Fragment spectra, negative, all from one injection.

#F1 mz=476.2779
	(61.9708 2)
	(73.0541 3)
	(78.9591 16) "O3P-"
	(93.0630 3)
	(105.9741 3)
	(107.1021 3)
	(141.9491 3)
	(203.9898 3)
	(204.1481 3)
	(229.7396 3)
	(279.2328 100) "C18H31O2-"
Annotation: Probably LPE 18:2, C23H44NO7P, as [M-H]-. Estimated probability 0.80. It comes off at 10.4 min. CE 60.

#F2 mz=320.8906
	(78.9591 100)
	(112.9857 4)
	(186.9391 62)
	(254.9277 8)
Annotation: Likely inorganic or metal-containing ion. Estimated probability 0.65. It comes off at 10.8 min. CE 60.

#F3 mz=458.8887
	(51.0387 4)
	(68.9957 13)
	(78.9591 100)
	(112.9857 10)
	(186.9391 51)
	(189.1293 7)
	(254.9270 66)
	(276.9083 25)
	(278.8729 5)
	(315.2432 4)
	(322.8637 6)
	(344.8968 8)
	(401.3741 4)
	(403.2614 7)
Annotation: Likely inorganic or metal-containing ion. Estimated probability 0.80. It comes off at 11.1 min. CE 60.

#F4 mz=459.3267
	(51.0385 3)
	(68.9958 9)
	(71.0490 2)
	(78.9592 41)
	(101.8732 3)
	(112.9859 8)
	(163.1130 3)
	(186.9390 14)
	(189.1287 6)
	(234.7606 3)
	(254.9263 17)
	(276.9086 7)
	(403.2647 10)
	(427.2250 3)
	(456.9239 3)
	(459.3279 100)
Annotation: Mass differences fit C4H8 to 403.2647. By mass alone: 163.1130 C11H15O-. It comes off at 11.1 min. CE 60.

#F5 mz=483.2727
	(78.9590 24) "O3P-"
	(96.9697 2)
	(152.9963 11) "C3H6O5P-"
	(195.1785 3)
	(255.2333 100) "C16H31O2-"
	(356.1167 2)
Annotation: A weak lead: LPG 16:0, C22H45O9P, [M-H]-. Estimated probability 0.63. It comes off at 11.4 min. CE 60.

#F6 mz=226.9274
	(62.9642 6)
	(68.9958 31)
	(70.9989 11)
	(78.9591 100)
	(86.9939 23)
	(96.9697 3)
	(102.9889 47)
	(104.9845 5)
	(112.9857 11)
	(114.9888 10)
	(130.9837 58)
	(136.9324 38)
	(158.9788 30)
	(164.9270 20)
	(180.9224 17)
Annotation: Likely inorganic or metal-containing ion. Estimated probability 0.80. The spectrum may be mixed. It comes off at 11.4 min. CE 60.

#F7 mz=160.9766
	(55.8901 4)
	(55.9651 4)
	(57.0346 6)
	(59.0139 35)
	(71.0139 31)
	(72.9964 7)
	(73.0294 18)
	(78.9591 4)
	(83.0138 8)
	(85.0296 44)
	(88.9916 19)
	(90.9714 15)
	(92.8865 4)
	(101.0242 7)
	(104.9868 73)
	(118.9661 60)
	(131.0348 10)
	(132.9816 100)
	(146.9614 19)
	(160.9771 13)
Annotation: Mass differences fit CO to 132.9816, C2H2O to 118.9661. It comes off at 11.6 min. CE 60.

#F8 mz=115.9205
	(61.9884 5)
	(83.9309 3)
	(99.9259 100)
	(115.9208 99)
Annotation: Likely inorganic or metal-containing ion. Estimated probability 0.80. It comes off at 12.3 min. CE 60.

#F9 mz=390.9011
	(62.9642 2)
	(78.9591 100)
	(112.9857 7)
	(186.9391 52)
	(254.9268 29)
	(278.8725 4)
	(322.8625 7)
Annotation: Likely inorganic or metal-containing ion. Estimated probability 0.80. It comes off at 12.6 min. CE 60.

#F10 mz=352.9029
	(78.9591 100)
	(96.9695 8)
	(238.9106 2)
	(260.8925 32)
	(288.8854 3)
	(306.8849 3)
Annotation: Likely inorganic or metal-containing ion. Estimated probability 0.80. It comes off at 12.9 min. CE 60.

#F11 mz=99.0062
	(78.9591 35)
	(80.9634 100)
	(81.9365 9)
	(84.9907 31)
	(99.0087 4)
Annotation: Likely inorganic or metal-containing ion. Estimated probability 0.80. It comes off at 12.9 min. CE 60.

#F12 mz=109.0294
	(64.9457 2)
	(65.0031 1) "C4HO-"
	(79.9571 1)
	(81.0345 3) "C5H5O-"
	(91.0190 4)
	(109.0296 100) "precursor"
Annotation: [M-H]- of C6H6O2, probably Catechol, Oc1ccccc1O. Class: Phenols. Estimated probability 0.79. It comes off at 13.4 min. CE 60.
Possible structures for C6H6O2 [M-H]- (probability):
Catechol, Oc1ccccc1O, p=79%
2-Cyclohexene-1,4-dione, O=C1C=CC(=O)CC1, p=8%
something else, p=13%

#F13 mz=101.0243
	(50.0696 6)
	(55.0187 11) "C3H3O-"
	(59.0138 49) "C2H3O2-"
	(70.0735 7)
	(71.0135 8) "C3H3O2-"
	(73.0296 67) "C3H5O2-"
	(73.0330 13)
	(83.9308 100)
	(97.0291 9)
	(101.0245 19) "precursor"
Annotation: Composition C4H5O3-; not identified further. Estimated probability 0.99. The spectrum may be mixed. It comes off at 13.5 min. CE 60.

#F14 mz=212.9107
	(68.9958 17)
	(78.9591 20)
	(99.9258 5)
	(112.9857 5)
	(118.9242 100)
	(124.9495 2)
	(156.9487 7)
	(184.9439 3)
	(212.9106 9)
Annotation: Likely inorganic or metal-containing ion. Estimated probability 0.80. It comes off at 14.0 min. CE 60.

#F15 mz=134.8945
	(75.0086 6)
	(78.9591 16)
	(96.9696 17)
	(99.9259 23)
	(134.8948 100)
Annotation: Likely inorganic or metal-containing ion. Estimated probability 0.80. It comes off at 14.2 min. CE 60.

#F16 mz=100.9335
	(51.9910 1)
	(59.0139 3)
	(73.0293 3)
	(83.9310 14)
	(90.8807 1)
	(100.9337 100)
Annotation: No annotation. It comes off at 14.8 min. CE 60.

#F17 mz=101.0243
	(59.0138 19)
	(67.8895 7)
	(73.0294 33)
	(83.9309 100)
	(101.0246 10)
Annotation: Composition C4H5O3-; not identified further. The spectrum may be mixed. It comes off at 14.8 min. CE 60.

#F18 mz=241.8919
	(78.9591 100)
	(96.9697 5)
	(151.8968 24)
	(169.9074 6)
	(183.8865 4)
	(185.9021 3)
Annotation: Likely inorganic or metal-containing ion. Estimated probability 0.80. It comes off at 15.0 min. CE 60.

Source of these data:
Mass spectrometer: Thermo Q Exactive Orbitrap
Preparation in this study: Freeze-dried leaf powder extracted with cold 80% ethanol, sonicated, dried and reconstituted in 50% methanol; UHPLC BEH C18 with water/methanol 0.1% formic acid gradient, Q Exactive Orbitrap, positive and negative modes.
This injection: method: negative mode; run type: pooled QC; material: Plant; chromatography: Reversed phase; ACQUITY UPLC BEH C18 (100 x 2.1mm,1.7um)
Study: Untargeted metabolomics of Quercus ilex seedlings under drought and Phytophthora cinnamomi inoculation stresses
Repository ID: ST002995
